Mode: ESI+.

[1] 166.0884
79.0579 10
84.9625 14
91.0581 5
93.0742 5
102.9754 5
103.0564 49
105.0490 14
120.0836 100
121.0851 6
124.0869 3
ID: Precursor loses CH2O2 to 120.0836. Formula candidates: C6H16NO2S+ (43% of fragment height). Elutes at 1.1 min.

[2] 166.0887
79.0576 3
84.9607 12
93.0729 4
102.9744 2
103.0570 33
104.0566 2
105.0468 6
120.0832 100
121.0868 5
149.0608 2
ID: Precursor loses CH2O2 to 120.0832. Formula candidates: C6H16NO2S+ (41% of fragment height). Elutes at 1.1 min.

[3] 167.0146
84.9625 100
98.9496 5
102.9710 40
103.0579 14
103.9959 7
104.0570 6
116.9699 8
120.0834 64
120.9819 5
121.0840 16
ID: Reads as inorganic or metal-containing ion. This scan alone may not settle the call. Estimated probability 0.65. Elutes at 1.3 min.

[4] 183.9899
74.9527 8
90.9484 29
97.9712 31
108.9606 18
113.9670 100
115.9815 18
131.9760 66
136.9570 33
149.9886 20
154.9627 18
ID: Reads as inorganic or metal-containing ion. Estimated probability 0.80. Elutes at 1.0 min.

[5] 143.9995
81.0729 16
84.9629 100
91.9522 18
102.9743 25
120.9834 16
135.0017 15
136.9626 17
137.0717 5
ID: Reads as inorganic or metal-containing ion. This scan alone may not settle the call. Estimated probability 0.77. Elutes at 1.3 min.

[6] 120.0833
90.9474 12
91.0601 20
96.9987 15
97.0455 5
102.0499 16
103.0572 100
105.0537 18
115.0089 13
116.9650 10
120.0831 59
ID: Precursor loses NH3 to 103.0572. Formula candidates: C5H14NS+ (36% of fragment height). Elutes at 1.1 min.

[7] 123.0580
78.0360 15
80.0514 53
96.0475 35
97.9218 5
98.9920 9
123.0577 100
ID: Precursor loses HCN to 96.0475, HNCO to 80.0514, CH3NO to 78.0360. Elutes at 1.7 min.

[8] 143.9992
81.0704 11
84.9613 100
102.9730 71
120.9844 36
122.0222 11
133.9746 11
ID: Reads as inorganic or metal-containing ion. Estimated probability 0.80. Elutes at 1.6 min.

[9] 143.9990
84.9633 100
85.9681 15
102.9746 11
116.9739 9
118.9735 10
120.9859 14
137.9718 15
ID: Reads as inorganic or metal-containing ion. Estimated probability 0.80. Elutes at 1.4 min.

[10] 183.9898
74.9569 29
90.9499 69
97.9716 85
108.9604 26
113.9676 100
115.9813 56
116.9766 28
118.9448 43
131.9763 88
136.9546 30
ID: Reads as inorganic or metal-containing ion. Estimated probability 0.80. Elutes at 1.3 min.

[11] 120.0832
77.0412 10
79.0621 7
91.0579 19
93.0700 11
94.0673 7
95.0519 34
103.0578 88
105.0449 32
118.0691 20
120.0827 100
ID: Precursor loses NH3 to 103.0578. Elutes at 0.8 min.

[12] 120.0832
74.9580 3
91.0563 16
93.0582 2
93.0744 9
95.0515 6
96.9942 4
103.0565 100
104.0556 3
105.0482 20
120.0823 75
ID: Precursor loses NH3 to 103.0565. Formula candidates: C5H14NS+ (35% of fragment height). Elutes at 0.8 min.

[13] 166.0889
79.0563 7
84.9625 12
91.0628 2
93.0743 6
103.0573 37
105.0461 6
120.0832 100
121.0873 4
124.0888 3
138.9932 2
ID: Precursor loses CH2O2 to 120.0832. Formula candidates: C6H16NO2S+ (41% of fragment height). Elutes at 1.0 min.

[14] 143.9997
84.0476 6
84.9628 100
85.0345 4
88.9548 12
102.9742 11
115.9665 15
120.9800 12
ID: Reads as inorganic or metal-containing ion. Estimated probability 0.80. Elutes at 1.2 min.

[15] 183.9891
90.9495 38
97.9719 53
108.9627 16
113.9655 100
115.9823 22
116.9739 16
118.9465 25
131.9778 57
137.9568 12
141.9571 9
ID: Reads as inorganic or metal-containing ion. Estimated probability 0.80. Elutes at 0.9 min.

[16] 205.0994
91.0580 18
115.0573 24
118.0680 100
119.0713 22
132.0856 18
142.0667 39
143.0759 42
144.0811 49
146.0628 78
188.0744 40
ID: Precursor loses NH3 to 188.0744. Small ions: 144.0811 C10H10N+, 142.0667 C10H8N+. Elutes at 1.7 min.

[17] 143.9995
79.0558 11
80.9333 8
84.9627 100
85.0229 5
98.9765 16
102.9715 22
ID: Reads as inorganic or metal-containing ion. Estimated probability 0.80. Elutes at 1.6 min.

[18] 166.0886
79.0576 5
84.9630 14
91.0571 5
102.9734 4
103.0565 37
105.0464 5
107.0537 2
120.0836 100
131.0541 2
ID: Precursor loses CH2O2 to 120.0836. Formula candidates: C6H16NO2S+ (54% of fragment height). Elutes at 1.1 min.

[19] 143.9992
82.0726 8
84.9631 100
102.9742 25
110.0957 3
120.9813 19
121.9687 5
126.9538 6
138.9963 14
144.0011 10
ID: Reads as inorganic or metal-containing ion. Estimated probability 0.80. Elutes at 1.2 min.

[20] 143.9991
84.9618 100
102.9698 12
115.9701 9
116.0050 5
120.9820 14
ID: Reads as inorganic or metal-containing ion. Estimated probability 0.80. Elutes at 1.5 min.

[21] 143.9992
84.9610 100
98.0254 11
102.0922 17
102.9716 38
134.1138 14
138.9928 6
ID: Reads as inorganic or metal-containing ion. This scan alone may not settle the call. Estimated probability 0.75. Elutes at 1.4 min.

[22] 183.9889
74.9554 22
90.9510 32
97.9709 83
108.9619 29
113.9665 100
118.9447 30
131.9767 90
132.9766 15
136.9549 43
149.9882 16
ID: Reads as inorganic or metal-containing ion. Estimated probability 0.80. Elutes at 1.1 min.

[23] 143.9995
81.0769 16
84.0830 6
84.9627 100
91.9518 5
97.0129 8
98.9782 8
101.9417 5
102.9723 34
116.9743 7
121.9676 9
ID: Reads as inorganic or metal-containing ion. Estimated probability 0.80. Elutes at 1.7 min.

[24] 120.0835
77.0401 14
91.0574 19 C4H11S+ (CH3N lost)
93.0680 9
102.0509 8
103.0574 100 C5H11S+ (NH3 lost)
105.0209 8
105.0457 15
120.0832 92 C5H14NS+ precursor
ID: Tentative composition C5H14NS+. This spectrum alone may not be enough to confirm it. Estimated probability 0.66. Elutes at 1.0 min.

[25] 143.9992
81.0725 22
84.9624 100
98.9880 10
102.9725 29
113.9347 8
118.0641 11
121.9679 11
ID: Reads as inorganic or metal-containing ion. This scan alone may not settle the call. Estimated probability 0.77. Elutes at 1.6 min.

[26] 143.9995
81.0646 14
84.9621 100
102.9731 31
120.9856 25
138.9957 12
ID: Reads as inorganic or metal-containing ion. Estimated probability 0.80. Elutes at 1.6 min.

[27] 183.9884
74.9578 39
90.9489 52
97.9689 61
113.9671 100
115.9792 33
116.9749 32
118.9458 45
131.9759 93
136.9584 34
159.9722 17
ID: Reads as inorganic or metal-containing ion. Estimated probability 0.80. Elutes at 0.8 min.

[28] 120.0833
77.0448 4
78.0496 4
91.0575 19 C4H11S+ (CH3N lost)
93.0712 17
95.0503 18
102.8838 4
103.0566 100 C5H11S+ (NH3 lost)
105.0462 15
118.0671 8
120.0830 63 C5H14NS+ precursor
ID: Tentative composition C5H14NS+. This spectrum alone may not be enough to confirm it. Estimated probability 0.65. Elutes at 0.8 min.

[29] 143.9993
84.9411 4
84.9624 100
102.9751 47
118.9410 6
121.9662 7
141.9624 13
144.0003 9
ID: Reads as inorganic or metal-containing ion. Estimated probability 0.80. Elutes at 1.6 min.

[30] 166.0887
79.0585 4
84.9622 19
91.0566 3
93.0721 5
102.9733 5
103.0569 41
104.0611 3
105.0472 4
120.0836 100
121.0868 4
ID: Precursor loses CH2O2 to 120.0836. Formula candidates: C6H16NO2S+ (45% of fragment height). Elutes at 1.0 min.

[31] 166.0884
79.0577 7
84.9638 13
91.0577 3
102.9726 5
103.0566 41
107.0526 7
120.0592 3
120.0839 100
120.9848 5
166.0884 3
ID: Precursor loses CH2O2 to 120.0839. Formula candidates: C6H16NO2S+ (56% of fragment height). Top candidate: [M+H]+ of C6H15NO2S. Assuming C6H16NO2S+: fragment formulas: 120.0839 C5H14NS+, 107.0526 C4H11OS+, 103.0566 C5H11S+. Elutes at 1.2 min.

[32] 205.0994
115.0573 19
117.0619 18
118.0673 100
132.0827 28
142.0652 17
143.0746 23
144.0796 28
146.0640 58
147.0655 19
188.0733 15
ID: Precursor loses NH3 to 188.0733. Elutes at 1.7 min.

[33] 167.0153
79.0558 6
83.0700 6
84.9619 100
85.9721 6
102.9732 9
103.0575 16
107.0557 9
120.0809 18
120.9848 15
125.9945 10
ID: Reads as inorganic or metal-containing ion. This scan alone may not settle the call. Estimated probability 0.76. Elutes at 1.3 min.

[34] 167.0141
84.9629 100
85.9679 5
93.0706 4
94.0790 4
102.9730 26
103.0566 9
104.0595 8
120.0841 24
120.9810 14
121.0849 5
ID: Reads as inorganic or metal-containing ion. This scan alone may not settle the call. Estimated probability 0.54. Elutes at 1.3 min.

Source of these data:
Species: Mus musculus
MS platform: maXis
Study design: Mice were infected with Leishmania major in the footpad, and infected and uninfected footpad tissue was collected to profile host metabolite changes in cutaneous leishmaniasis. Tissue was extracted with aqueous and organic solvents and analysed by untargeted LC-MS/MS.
Sample metadata: material: ear tissue
Data set: Molecular changes associated with cutaneous leishmaniasis
Accession: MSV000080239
